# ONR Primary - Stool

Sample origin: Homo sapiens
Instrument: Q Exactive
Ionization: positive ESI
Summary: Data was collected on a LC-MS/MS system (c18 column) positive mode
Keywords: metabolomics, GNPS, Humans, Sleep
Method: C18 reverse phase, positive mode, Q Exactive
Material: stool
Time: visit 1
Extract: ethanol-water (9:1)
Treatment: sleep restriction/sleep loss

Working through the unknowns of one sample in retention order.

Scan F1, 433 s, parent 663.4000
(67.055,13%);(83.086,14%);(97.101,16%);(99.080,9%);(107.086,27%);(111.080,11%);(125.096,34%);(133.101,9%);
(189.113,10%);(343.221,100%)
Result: Low-mass fragments fit 133.101 C10H13+, 125.096 C8H13O+, 111.080 C7H11O+, 107.086 C8H11+, 99.080 C6H11O+, 97.101 C7H13+, 83.086 C6H11+, 67.055 C5H7+.

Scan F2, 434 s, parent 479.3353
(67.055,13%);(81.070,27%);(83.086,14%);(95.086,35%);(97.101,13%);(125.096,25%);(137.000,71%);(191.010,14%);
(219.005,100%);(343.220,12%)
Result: Ion formula probably C28H47O6+. A better scan would help confirm this.

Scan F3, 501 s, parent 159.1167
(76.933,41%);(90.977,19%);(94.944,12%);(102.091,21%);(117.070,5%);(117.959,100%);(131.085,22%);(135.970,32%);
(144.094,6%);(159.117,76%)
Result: The ion is C12H15+. Possibly formed in the source. Some main peaks are unassigned, so the spectrum may be mixed.
